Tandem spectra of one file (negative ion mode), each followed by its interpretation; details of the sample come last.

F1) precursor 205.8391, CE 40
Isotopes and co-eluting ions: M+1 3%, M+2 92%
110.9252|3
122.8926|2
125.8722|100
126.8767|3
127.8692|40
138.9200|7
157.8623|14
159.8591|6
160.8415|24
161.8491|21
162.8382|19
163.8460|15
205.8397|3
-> Reads as inorganic or metal-containing ion. RT 5.2 min.

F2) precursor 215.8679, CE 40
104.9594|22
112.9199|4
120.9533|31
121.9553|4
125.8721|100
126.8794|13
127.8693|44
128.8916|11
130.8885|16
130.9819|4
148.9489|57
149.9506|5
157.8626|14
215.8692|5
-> Reads as inorganic or metal-containing ion. RT 5.2 min.

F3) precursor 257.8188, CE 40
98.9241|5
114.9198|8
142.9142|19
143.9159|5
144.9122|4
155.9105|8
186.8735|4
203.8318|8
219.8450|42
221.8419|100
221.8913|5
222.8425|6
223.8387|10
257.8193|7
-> Reads as inorganic or metal-containing ion. RT 5.2 min.

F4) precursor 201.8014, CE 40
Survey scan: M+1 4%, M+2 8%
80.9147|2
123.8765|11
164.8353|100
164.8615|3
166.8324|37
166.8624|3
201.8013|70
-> Reads as inorganic or metal-containing ion. RT 5.2 min.

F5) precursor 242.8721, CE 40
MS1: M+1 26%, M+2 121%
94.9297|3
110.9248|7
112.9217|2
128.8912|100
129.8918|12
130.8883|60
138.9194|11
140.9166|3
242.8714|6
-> Reads as inorganic or metal-containing ion. RT 5.2 min.

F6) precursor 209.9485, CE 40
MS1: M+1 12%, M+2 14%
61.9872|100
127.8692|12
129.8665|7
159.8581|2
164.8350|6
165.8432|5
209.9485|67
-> Reads as inorganic or metal-containing ion. RT 5.2 min.

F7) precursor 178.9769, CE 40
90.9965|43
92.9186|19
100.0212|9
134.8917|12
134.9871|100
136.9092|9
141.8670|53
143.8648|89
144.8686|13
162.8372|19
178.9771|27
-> Reads as inorganic or metal-containing ion. RT 5.2 min.

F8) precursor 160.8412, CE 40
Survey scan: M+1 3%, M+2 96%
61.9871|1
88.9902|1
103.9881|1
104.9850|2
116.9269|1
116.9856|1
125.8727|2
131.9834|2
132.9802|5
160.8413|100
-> Reads as inorganic or metal-containing ion. RT 5.2 min.

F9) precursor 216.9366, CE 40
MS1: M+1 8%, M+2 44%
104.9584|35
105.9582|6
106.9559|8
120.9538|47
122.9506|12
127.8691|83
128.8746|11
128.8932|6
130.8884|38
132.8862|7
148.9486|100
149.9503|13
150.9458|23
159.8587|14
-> Reads as inorganic or metal-containing ion. RT 5.2 min.

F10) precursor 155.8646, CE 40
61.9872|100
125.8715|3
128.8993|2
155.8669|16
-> Reads as inorganic or metal-containing ion. The spectrum may be mixed. RT 5.2 min.

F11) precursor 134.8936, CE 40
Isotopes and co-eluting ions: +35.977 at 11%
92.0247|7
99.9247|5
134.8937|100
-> Reads as inorganic or metal-containing ion. A better scan would help confirm this. RT 5.2 min.

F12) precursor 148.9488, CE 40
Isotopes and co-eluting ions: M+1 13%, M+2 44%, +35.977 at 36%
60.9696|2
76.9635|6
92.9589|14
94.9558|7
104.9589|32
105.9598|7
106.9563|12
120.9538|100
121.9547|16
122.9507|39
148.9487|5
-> Reads as inorganic or metal-containing ion. RT 5.2 min.

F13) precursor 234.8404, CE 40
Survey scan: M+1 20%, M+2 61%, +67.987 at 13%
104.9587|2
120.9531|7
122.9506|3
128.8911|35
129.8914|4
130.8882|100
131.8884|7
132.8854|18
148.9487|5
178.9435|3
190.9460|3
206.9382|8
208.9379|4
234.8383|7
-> Reads as inorganic or metal-containing ion. RT 5.2 min.

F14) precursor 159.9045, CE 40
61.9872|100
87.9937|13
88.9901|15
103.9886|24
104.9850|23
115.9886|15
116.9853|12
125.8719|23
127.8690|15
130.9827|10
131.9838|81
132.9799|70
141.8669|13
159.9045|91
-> Reads as inorganic or metal-containing ion. The spectrum may be mixed. RT 5.2 min.

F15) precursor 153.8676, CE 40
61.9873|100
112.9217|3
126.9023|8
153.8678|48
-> Reads as inorganic or metal-containing ion. RT 5.2 min.

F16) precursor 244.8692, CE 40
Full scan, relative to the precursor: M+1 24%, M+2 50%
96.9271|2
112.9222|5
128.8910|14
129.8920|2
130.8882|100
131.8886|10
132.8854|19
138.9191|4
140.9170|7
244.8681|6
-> Reads as inorganic or metal-containing ion. RT 5.2 min.

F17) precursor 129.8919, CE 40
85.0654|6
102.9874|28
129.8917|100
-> Reads as inorganic or metal-containing ion. A better scan would help confirm this. The spectrum may be mixed. RT 5.2 min.

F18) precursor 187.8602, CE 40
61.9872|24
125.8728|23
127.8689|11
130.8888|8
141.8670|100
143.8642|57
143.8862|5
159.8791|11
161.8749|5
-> Reads as inorganic or metal-containing ion. RT 5.2 min.

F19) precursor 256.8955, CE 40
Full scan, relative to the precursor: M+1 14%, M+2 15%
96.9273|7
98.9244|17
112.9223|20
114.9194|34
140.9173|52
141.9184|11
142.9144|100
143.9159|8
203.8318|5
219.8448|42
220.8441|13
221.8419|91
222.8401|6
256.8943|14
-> Reads as inorganic or metal-containing ion. RT 5.2 min.

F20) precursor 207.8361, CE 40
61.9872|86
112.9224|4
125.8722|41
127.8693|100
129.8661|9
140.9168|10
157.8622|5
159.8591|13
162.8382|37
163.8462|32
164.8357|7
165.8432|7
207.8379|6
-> Reads as inorganic or metal-containing ion. RT 5.2 min.

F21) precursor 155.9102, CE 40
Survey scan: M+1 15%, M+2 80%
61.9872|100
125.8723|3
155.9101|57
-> Reads as inorganic or metal-containing ion. RT 5.2 min.

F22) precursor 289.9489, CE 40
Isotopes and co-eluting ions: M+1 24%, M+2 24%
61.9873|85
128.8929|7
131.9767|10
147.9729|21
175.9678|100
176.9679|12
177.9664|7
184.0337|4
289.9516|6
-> Reads as inorganic or metal-containing ion. RT 5.2 min.

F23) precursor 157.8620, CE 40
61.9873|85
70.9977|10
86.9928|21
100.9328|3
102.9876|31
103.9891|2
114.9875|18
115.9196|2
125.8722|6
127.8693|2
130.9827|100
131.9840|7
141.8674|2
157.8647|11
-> Reads as inorganic or metal-containing ion. A better scan would help confirm this. The spectrum may be mixed. RT 5.2 min.

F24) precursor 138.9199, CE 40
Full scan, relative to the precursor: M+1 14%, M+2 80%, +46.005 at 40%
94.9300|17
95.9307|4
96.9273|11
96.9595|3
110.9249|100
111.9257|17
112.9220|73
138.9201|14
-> Reads as inorganic or metal-containing ion. RT 5.2 min.

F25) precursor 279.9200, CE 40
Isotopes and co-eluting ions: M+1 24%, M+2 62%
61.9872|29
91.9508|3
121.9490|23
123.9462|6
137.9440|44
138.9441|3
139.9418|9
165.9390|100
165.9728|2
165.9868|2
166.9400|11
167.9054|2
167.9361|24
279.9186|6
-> Reads as inorganic or metal-containing ion. RT 5.2 min.

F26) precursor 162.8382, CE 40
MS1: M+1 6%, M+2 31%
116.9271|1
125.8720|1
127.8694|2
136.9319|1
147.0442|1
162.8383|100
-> Reads as inorganic or metal-containing ion. RT 5.2 min.

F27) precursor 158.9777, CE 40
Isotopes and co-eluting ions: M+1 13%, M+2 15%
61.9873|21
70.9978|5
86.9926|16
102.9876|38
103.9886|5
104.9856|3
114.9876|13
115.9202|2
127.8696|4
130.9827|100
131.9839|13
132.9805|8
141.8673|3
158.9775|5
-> Losses from the precursor: CO to 130.9827, CO2 to 114.9876. No confident formula. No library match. RT 5.2 min.

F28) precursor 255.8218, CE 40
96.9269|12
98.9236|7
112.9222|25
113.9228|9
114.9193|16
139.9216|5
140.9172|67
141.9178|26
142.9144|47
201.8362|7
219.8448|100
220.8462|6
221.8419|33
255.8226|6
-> Reads as inorganic or metal-containing ion. RT 5.2 min.

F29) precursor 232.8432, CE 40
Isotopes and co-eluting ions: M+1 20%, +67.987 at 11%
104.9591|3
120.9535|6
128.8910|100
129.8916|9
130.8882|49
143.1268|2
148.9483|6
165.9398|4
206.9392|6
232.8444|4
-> Reads as inorganic or metal-containing ion. RT 5.2 min.

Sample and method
Organism or sample type: Homo sapiens
Acquired on: Thermo Q Exactive HF-X Orbitrap
Material: gastric cancer cells
Genotype: non-targeting control shRNA
Method: negative ion mode
Strain: SNU-668 Erastin-resistant
Sample metadata: treatment: Control; sample source: NC3
Title: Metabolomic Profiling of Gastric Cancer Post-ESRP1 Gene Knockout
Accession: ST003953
